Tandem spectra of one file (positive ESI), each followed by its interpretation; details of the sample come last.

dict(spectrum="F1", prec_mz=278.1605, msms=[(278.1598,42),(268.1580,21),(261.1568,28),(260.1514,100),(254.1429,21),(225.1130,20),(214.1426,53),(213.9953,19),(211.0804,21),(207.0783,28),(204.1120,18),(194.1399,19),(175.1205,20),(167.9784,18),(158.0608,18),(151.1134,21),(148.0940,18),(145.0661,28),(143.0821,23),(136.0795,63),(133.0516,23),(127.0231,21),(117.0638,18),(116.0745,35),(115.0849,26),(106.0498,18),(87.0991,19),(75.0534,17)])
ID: Tentative composition C12H24NO6+. A better scan would help confirm this. It comes off at 1.5 min.

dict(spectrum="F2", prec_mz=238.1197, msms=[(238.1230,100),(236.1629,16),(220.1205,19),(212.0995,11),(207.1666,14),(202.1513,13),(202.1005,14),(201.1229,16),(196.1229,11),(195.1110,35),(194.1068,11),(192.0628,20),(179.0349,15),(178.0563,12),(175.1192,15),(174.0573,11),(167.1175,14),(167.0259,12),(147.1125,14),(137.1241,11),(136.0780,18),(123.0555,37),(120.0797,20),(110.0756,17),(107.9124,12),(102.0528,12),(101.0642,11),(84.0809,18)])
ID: By mass alone: 84.0809 C5H10N+. It comes off at 1.6 min.

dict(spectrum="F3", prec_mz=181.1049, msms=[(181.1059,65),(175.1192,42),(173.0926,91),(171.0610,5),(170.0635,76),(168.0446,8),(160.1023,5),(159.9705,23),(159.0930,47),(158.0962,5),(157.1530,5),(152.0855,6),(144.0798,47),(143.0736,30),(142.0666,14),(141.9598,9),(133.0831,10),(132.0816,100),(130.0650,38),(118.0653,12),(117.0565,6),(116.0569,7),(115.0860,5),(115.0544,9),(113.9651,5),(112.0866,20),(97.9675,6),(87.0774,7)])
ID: No confident match or formula. It comes off at 1.6 min.

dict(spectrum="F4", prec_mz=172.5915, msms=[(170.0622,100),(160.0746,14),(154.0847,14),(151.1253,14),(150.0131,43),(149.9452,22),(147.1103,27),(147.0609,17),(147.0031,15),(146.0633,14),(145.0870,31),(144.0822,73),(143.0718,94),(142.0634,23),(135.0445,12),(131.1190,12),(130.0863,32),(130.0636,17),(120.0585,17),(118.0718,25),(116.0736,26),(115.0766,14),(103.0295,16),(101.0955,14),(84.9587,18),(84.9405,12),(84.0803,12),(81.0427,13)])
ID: Not annotated. It comes off at 1.6 min.

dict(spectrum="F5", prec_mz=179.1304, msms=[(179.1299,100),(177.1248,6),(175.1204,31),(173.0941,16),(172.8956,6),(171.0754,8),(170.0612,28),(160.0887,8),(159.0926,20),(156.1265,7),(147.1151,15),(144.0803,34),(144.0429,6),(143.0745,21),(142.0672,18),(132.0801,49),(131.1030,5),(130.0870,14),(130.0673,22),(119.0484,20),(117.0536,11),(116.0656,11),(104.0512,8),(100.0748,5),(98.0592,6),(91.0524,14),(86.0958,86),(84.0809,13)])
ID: By mass alone: 84.0809 C5H10N+. It comes off at 1.6 min.

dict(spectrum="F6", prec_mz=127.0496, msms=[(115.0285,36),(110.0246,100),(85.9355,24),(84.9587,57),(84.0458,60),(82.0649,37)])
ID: By mass alone: 110.0246 C5H4NO2+, 84.0458 C4H6NO+. It comes off at 1.7 min.

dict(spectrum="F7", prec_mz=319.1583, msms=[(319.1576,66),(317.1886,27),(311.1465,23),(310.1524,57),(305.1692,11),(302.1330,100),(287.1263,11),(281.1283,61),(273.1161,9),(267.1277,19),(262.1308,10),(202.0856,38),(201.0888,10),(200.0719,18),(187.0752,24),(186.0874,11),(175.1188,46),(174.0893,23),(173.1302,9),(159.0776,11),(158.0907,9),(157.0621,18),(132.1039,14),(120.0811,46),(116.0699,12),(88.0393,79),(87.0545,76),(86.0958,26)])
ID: Precursor loses NH3 to 302.1330. By mass alone: 120.0811 C8H10N+, 88.0393 C3H6NO2+. It comes off at 1.7 min.

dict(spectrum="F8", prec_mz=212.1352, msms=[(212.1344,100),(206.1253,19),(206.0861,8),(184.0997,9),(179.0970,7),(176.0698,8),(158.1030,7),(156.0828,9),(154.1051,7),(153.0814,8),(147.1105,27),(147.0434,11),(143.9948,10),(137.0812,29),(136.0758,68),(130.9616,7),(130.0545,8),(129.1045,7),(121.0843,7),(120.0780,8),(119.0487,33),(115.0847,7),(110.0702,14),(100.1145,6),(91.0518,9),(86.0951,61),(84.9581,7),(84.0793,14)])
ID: Precursor loses 3 H2O to 158.1030. It comes off at 1.7 min.

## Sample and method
Species: Mus musculus
Instrument: maXis
Method: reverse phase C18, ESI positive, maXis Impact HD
Treatment: high-fat diet
Genotype: Rag1 knockout
Extract: ethanol-water (9:1)
Health: NASH, obese, no b or t cells
Strain: C57Bl/6
Antibiotics: none
Material: feces
Time: 11 months
Title: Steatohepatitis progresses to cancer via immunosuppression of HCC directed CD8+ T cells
